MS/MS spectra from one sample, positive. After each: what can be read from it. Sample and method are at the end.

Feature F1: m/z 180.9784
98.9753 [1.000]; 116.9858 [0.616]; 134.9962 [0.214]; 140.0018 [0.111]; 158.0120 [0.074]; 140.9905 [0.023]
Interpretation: Reads as inorganic or metal-containing ion. Retention time: 40 s.

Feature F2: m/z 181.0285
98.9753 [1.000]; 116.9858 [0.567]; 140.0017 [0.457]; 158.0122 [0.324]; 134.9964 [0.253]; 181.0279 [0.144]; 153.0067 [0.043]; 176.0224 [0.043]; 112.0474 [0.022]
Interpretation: Probably not a sample metabolite as such: calcium adduct ion, CaC6H9N2O2+. Retention time: 48 s.

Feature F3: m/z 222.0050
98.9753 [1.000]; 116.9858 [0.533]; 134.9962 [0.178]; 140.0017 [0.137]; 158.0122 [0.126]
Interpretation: Probably not a sample metabolite as such: calcium adduct ion, CaC6H9NO4Na+. Retention time: 51 s.

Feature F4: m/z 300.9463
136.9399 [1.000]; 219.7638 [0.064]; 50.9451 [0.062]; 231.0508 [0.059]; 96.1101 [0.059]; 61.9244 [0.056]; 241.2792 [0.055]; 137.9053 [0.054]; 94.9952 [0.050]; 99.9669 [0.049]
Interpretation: Reads as inorganic or metal-containing ion. Retention time: 52 s.

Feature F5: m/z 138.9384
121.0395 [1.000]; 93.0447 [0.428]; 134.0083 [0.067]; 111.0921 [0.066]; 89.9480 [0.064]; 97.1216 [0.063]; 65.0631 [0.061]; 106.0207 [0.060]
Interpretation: Unassigned. Retention time: 52 s.

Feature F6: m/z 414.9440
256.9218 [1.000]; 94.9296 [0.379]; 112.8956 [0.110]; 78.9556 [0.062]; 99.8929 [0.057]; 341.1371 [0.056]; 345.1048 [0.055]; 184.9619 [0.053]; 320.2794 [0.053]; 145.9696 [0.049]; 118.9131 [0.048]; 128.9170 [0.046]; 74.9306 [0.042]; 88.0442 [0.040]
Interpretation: Reads as inorganic or metal-containing ion. Retention time: 57 s.

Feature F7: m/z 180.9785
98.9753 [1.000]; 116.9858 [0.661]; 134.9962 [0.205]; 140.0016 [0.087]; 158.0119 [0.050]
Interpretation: Reads as inorganic or metal-containing ion. Retention time: 61 s.

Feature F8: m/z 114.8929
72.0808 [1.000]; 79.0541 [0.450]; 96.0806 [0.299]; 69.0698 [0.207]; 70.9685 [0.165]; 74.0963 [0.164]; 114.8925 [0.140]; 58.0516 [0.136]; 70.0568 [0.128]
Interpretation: No annotation. Retention time: 66 s.

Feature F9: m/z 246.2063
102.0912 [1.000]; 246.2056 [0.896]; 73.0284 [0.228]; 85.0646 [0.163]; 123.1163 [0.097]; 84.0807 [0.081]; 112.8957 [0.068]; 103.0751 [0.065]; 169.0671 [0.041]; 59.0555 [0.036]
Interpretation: [M+H]+ of C13H27NO3, probably CC1(C)CC(OCCO)CC(C)(C)N1CCO. Retention time: 71 s.
Candidates for C13H27NO3 [M+H]+, with the chance of each: CC1(C)CC(OCCO)CC(C)(C)N1CCO 0.71; 1,3-bis(2-hydroxyethyl)-2,2,6,6-tetramethylpiperidin-4-ol, CC1(C)CC(O)C(CCO)C(C)(C)N1CCO 0.03; something else 0.26
Peak formulas, by exact mass: 246.2056 C13H28NO3+ (precursor); 123.1163 C9H15+; 103.0751 C5H11O2+; 102.0912 C5H12NO+; 85.0646 C5H9O+; 84.0807 C5H10N+ tetrahydropyridinium (piperidine type); 73.0284 C3H5O2+

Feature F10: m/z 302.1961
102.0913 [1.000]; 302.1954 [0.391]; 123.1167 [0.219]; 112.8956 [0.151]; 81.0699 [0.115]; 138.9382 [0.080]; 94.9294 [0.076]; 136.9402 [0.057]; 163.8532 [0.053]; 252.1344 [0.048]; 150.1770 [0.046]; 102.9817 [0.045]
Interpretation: Tentative composition C15H28NO5+. This scan alone may not settle the call. Retention time: 75 s.
Candidates for C15H27NO5 [M+H]+, with the chance of each: CC1(C)CC(OC(=O)CCC(=O)O)CC(C)(C)N1CCO 0.13; CCON1C(C)(C)CC(OC(=O)CCC(=O)O)CC1(C)C 0.05; something else 0.82
Peak formulas, by exact mass: 302.1954 C15H28NO5+ (precursor); 123.1167 C9H15+; 102.0913 C5H12NO+; 81.0699 C6H9+

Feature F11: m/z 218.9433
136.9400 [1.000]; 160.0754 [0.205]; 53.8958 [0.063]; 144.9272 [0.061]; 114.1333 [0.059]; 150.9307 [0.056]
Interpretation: Probably not a sample metabolite as such: salt cluster ion, C4H6O4NaK2+. This scan alone may not settle the call. Retention time: 76 s.

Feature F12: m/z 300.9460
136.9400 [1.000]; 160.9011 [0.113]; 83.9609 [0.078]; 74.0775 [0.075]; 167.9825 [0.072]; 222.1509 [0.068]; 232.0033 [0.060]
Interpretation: Reads as inorganic or metal-containing ion. Retention time: 77 s.

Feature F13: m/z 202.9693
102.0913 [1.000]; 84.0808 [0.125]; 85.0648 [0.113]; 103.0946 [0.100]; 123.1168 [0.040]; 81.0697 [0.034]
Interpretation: Unknown. Retention time: 81 s.

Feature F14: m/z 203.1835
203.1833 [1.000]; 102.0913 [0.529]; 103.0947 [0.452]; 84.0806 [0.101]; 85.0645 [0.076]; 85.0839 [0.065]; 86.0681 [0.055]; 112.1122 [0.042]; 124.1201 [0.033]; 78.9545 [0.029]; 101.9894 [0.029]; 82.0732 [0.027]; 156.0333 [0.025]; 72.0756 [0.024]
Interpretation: [M+H]+ of C11H23NO2, probably 4-Hydroxy-1-(2-hydroxyethyl)-2,2,6,6-tetramethylpiperidine, CC1(C)CC(O)CC(C)(C)N1CCO. Class: Piperidines. What was isolated is the M+1 isotope of that ion. Retention time: 83 s.

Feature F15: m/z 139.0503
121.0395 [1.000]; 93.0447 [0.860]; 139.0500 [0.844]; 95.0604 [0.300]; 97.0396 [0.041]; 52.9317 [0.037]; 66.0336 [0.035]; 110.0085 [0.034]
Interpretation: [M+H]+ of C6H6N2O2, probably Urocanic acid, O=C(O)C=Cc1cnc[nH]1. Class: Azoles. Retention time: 88 s.
Candidates for C6H6N2O2 [M+H]+, with the chance of each: Urocanic acid, O=C(O)C=Cc1cnc[nH]1 0.80; something else 0.20
Peak formulas, by exact mass: 139.0500 C6H7N2O2+ (precursor); 121.0395 C6H5N2O+; 97.0396 C4H5N2O+; 95.0604 C5H7N2+; 93.0447 C5H5N2+

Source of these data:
MS platform: Thermo Fusion
Method: positive ion mode
Material: metabolite standards
Run type: standard
Study: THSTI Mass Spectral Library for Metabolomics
